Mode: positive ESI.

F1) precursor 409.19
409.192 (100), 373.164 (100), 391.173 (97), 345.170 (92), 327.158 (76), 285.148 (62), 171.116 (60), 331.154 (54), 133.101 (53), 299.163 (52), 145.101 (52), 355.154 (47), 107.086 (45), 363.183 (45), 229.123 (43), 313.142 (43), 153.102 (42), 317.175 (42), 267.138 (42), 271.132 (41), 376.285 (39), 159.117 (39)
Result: Probably not a sample metabolite as such: calcium adduct ion, CaC17H36NO5Cl+. A better scan would help confirm this. (p = 0.79). RT = 6.4 min

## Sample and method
Source given for the study: environmental samples
Mass spectrometer: Q Exactive
Sample: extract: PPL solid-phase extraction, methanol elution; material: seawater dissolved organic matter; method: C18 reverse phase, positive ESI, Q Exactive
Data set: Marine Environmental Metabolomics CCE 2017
